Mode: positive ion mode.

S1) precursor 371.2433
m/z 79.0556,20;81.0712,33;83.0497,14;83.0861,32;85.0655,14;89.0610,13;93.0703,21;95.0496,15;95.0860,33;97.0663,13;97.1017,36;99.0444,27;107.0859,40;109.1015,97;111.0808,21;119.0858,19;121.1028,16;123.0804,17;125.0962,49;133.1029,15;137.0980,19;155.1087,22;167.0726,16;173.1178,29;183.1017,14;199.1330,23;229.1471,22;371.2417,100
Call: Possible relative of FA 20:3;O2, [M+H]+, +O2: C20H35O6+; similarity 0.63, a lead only. Ranked ion formulas (unconfirmed): C20H35O6+ 0.27. Fragments with one fitting formula: 173.1178 C9H17O3+, 119.0858 C9H11+, 111.0808 C7H11O+, 109.1015 C8H13+, 107.0859 C8H11+, 99.0444 C5H7O2+, 97.1017 C7H13+, 95.0860 C7H11+, 95.0496 C6H7O+, 93.0703 C7H9+, 85.0655 C5H9O+, 83.0861 C6H11+, 83.0497 C5H7O+. Eluted at 247 s.

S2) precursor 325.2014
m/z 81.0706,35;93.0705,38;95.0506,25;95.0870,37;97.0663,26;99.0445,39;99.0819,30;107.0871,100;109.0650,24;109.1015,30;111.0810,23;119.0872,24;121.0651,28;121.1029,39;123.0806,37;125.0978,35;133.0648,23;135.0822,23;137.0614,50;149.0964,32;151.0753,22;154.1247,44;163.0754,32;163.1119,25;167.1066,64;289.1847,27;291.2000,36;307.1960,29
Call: The ion is C18H29O5+. A better scan would help confirm this. Eluted at 247 s.

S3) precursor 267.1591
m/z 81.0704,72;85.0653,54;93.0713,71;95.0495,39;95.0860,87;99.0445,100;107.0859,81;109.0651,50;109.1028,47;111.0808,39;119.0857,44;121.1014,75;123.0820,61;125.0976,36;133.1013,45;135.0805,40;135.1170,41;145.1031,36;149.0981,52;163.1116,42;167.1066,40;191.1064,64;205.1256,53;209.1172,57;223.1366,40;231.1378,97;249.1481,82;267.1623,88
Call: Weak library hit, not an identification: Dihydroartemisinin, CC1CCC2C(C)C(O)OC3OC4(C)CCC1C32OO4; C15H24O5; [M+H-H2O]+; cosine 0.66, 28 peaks. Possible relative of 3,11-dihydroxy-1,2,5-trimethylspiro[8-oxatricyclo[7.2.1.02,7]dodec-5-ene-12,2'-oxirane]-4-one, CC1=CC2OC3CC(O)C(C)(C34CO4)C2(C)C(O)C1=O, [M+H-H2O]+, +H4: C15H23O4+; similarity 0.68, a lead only. Ranked ion formulas (unconfirmed): C15H23O4+ 0.85. If C15H23O4+: fragments: 249.1481 C15H21O3+, 231.1378 C15H19O2+, 209.1172 C12H17O3+, 191.1064 C12H15O2+, 167.1066 C10H15O2+, 163.1116 C11H15O+, 135.1170 C10H15+, 119.0857 C9H11+, 111.0808 C7H11O+, 109.0651 C7H9O+, 107.0859 C8H11+, 99.0445 C5H7O2+, 95.0860 C7H11+, 95.0495 C6H7O+, 85.0653 C5H9O+, 81.0704 C6H9+. Losses from the precursor: H2O to 249.1481, 2 H2O to 231.1378, C5H8O4 to 135.1170. Eluted at 247 s.

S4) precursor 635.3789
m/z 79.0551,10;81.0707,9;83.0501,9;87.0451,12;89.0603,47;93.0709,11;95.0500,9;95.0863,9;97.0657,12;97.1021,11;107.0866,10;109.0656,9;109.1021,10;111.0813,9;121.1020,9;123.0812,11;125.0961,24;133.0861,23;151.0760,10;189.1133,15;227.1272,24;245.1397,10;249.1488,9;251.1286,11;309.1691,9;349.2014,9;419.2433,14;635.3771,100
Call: Fragments with one fitting formula: 151.0760 C9H11O2+, 109.0656 C7H9O+, 95.0863 C7H11+, 89.0603 C4H9O2+. Often a marker: 89.0603 (polyethylene glycol unit); isomers are possible. Eluted at 248 s.

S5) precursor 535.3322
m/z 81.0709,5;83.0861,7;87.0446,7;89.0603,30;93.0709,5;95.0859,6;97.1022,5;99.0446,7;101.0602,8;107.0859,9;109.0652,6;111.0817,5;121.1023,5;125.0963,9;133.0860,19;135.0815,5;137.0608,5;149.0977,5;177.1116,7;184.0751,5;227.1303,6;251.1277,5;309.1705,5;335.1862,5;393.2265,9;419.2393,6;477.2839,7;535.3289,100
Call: Fragments with one fitting formula: 109.0652 C7H9O+, 107.0859 C8H11+, 101.0602 C5H9O2+, 99.0446 C5H7O2+, 95.0859 C7H11+, 89.0603 C4H9O2+, 87.0446 C4H7O2+, 83.0861 C6H11+. Often a marker: 89.0603 (polyethylene glycol unit); isomers are possible. Eluted at 248 s.

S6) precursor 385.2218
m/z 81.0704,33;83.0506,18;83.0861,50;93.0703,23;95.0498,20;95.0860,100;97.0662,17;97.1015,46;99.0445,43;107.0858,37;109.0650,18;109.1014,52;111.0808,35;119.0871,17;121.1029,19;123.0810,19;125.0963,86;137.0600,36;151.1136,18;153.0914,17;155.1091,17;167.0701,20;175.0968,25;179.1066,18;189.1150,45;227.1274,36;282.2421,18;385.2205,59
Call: Ion formula probably C20H33O7+. This ion alone may not settle the call. Eluted at 249 s.
Fragment ions: 81.0704: C6H9+; 83.0861: C6H11+; 93.0703: C7H9+; 95.0498: C6H7O+; 95.0860: C7H11+; 97.1015: C7H13+; 99.0445: C5H7O2+; 107.0858: C8H11+; 109.0650: C7H9O+; 109.1014: C8H13+; 111.0808: C7H11O+; 137.0600: C8H9O2+; 153.0914: C9H13O2+; 167.0701: C9H11O3+; 175.0968: C8H15O4+; 179.1066: C11H15O2+; 227.1274: C12H19O4+; 385.2205: C20H33O7+ (precursor)

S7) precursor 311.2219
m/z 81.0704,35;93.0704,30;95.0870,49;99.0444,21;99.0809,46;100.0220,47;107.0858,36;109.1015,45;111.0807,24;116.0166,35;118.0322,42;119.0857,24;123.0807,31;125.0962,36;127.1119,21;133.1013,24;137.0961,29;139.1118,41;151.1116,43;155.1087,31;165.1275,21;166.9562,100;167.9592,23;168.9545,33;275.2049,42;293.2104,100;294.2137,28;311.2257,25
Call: Ion formula probably C18H31O4+. Eluted at 250 s.
Fragment ions: 81.0704: C6H9+; 93.0704: C7H9+; 99.0444: C5H7O2+; 99.0809: C6H11O+; 107.0858: C8H11+; 109.1015: C8H13+; 111.0807: C7H11O+; 119.0857: C9H11+; 127.1119: C8H15O+; 137.0961: C9H13O+; 139.1118: C9H15O+; 151.1116: C10H15O+; 165.1275: C11H17O+; 311.2257: C18H31O4+ (precursor)

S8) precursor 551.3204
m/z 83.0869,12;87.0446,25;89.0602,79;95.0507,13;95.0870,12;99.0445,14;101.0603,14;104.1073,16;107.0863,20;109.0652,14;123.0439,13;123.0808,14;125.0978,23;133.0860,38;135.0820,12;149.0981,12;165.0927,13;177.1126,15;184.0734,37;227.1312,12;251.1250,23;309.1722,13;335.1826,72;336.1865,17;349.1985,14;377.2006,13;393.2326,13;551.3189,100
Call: Fragments with one fitting formula: 109.0652 C7H9O+, 107.0863 C8H11+, 104.1073 C5H14NO+, 101.0603 C5H9O2+, 99.0445 C5H7O2+, 89.0602 C4H9O2+, 87.0446 C4H7O2+. Often a marker: 104.1073 (choline), 89.0602 (polyethylene glycol unit); isomers are possible. Eluted at 250 s.

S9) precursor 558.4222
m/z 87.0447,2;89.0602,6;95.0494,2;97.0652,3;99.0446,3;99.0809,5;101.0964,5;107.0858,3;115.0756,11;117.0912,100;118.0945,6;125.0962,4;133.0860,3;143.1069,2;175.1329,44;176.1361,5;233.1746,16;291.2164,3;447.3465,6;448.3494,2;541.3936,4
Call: Tentatively PPG (9), CC(O)COC(C)COC(C)COC(C)COC(C)COC(C)COC(C)COC(C)COC(C)CO (C27H56O10, [M+NH4]+). Likely class: Organooxygen compounds. Eluted at 253 s.
Chance of each structure for C27H56O10 [M+NH4]+: 65% PPG (9), CC(O)COC(C)COC(C)COC(C)COC(C)COC(C)COC(C)COC(C)COC(C)CO; 35% something else
Fragment ions: 89.0602: C4H9O2+; 99.0809: C6H11O+; 101.0964: C6H13O+; 115.0756: C6H11O2+; 117.0912: C6H13O2+; 175.1329: C9H19O3+; 233.1746: C12H25O4+

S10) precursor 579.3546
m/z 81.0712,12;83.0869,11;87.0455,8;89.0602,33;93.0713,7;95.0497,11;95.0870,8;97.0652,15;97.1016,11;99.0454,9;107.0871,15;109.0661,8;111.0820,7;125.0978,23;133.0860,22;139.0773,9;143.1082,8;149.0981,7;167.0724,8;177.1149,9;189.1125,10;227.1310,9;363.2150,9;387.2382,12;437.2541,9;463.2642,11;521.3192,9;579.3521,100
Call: Fragments with one fitting formula: 97.1016 C7H13+, 97.0652 C6H9O+, 95.0497 C6H7O+, 89.0602 C4H9O2+. Often a marker: 89.0602 (polyethylene glycol unit); isomers are possible. Eluted at 253 s.

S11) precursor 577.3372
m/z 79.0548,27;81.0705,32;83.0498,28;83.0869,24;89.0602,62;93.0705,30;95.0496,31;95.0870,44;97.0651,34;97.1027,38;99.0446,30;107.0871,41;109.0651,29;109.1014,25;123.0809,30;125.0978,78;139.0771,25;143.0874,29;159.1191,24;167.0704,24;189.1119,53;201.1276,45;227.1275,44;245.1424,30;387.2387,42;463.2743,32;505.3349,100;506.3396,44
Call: Fragments with one fitting formula: 109.1014 C8H13+, 109.0651 C7H9O+, 99.0446 C5H7O2+, 97.0651 C6H9O+, 95.0496 C6H7O+, 93.0705 C7H9+, 89.0602 C4H9O2+, 83.0498 C5H7O+, 81.0705 C6H9+, 79.0548 C6H7+. Often a marker: 89.0602 (polyethylene glycol unit); isomers are possible. Eluted at 255 s.

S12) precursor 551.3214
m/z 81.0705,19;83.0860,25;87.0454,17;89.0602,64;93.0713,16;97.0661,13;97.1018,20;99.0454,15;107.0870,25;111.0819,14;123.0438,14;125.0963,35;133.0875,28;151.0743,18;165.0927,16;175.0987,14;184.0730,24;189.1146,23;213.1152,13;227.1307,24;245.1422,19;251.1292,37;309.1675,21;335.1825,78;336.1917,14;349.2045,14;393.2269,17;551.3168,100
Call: Fragments with one fitting formula: 97.1018 C7H13+, 89.0602 C4H9O2+, 83.0860 C6H11+, 81.0705 C6H9+. Often a marker: 89.0602 (polyethylene glycol unit); isomers are possible. Eluted at 256 s.

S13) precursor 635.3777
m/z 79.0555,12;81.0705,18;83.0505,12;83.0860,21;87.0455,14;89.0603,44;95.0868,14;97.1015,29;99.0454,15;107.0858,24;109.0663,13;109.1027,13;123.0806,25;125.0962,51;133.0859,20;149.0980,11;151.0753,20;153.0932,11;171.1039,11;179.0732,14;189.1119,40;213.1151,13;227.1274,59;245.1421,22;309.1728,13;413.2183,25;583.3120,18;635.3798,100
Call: Fragments with one fitting formula: 107.0858 C8H11+, 97.1015 C7H13+, 89.0603 C4H9O2+, 83.0860 C6H11+, 81.0705 C6H9+. Often a marker: 89.0603 (polyethylene glycol unit); isomers are possible. Eluted at 256 s.

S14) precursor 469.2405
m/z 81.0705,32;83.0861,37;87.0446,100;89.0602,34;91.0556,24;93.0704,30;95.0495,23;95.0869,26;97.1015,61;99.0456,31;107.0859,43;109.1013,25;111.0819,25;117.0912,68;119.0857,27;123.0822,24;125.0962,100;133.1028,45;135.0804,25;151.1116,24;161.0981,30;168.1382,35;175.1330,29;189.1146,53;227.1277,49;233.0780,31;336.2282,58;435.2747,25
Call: Ion formula probably C22H38NaO9+. Eluted at 257 s.
Fragment ions: 81.0705: C6H9+; 83.0861: C6H11+; 87.0446: C4H7O2+; 89.0602: C4H9O2+; 93.0704: C7H9+; 95.0495: C6H7O+; 97.1015: C7H13+; 107.0859: C8H11+; 109.1013: C8H13+; 117.0912: C6H13O2+; 119.0857: C9H11+; 151.1116: C10H15O+; 175.1330: C9H19O3+; 227.1277: C12H19O4+; 233.0780: C11H14NaO4+

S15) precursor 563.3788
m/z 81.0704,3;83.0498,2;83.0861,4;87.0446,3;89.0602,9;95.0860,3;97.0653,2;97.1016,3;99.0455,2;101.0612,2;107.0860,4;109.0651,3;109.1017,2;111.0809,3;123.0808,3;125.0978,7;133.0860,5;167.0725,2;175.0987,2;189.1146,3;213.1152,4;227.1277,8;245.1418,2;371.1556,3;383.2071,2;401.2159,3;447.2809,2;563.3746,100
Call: Ion formula probably C27H56NaO10+. This ion alone may not settle the call. Eluted at 258 s.

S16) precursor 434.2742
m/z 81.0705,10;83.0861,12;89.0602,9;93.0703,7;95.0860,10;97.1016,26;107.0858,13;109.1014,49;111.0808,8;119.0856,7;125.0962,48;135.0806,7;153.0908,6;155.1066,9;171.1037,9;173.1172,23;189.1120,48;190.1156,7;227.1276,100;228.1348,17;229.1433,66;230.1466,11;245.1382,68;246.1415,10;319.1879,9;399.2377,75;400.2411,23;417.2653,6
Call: Likely formula C21H36O8 ([M+NH4]+, ion C21H40NO8+). Eluted at 259 s.
Fragment ions: 81.0705: C6H9+; 83.0861: C6H11+; 89.0602: C4H9O2+; 93.0703: C7H9+; 95.0860: C7H11+; 97.1016: C7H13+; 107.0858: C8H11+; 109.1014: C8H13+; 111.0808: C7H11O+; 119.0856: C9H11+; 153.0908: C9H13O2+; 155.1066: C9H15O2+; 173.1172: C9H17O3+; 189.1120: C9H17O4+; 227.1276: C12H19O4+; 229.1433: C12H21O4+; 245.1382: C12H21O5+; 399.2377: C21H35O7+ loss of H2O + NH3

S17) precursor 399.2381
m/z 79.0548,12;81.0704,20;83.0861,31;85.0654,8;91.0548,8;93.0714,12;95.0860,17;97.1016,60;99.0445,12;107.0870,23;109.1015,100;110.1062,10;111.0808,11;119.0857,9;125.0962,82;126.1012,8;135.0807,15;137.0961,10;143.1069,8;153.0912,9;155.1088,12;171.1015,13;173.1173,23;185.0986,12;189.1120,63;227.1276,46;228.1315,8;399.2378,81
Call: Likely formula C21H34O7 ([M+H]+, ion C21H35O7+). Eluted at 261 s.
Fragment ions: 79.0548: C6H7+; 81.0704: C6H9+; 83.0861: C6H11+; 85.0654: C5H9O+; 91.0548: C7H7+; 95.0860: C7H11+; 97.1016: C7H13+; 99.0445: C5H7O2+; 109.1015: C8H13+; 111.0808: C7H11O+; 119.0857: C9H11+; 137.0961: C9H13O+; 143.1069: C8H15O2+; 153.0912: C9H13O2+; 171.1015: C9H15O3+; 173.1173: C9H17O3+; 189.1120: C9H17O4+; 227.1276: C12H19O4+; 399.2378: C21H35O7+ (precursor)

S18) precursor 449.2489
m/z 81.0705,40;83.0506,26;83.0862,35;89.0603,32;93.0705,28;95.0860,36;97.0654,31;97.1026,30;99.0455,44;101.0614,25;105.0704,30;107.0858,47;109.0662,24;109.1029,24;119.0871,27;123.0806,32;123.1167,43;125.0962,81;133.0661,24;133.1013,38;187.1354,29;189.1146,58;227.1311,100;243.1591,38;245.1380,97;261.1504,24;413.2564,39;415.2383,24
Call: Ranked ion formulas (unconfirmed): C20H37N2O9+ 0.43. Fragments with one fitting formula: 123.1167 C9H15+, 107.0858 C8H11+, 105.0704 C8H9+, 97.0654 C6H9O+, 95.0860 C7H11+, 93.0705 C7H9+, 89.0603 C4H9O2+, 83.0862 C6H11+, 81.0705 C6H9+. Often a marker: 89.0603 (polyethylene glycol unit); isomers are possible. Eluted at 262 s.

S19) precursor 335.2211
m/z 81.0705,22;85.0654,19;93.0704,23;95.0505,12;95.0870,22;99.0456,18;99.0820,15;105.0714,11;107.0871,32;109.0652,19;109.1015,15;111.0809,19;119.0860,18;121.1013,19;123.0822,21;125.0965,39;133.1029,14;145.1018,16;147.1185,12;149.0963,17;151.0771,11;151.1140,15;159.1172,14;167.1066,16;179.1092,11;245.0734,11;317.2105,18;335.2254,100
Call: Losses from the precursor: H2O to 317.2105. Fragments with one fitting formula: 159.1172 C12H15+, 149.0963 C10H13O+, 145.1018 C11H13+, 119.0860 C9H11+, 111.0809 C7H11O+, 109.1015 C8H13+, 109.0652 C7H9O+, 93.0704 C7H9+, 85.0654 C5H9O+, 81.0705 C6H9+. Eluted at 267 s.

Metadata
Organism: Homo sapiens
Acquired on: Q Exactive
Study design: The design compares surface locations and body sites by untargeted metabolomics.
Preparation in this study: Swab extracts analysed by LC-MS/MS on a Q Exactive.
Area: right
Material: skin swab
Project: MS Human habitat Group 3
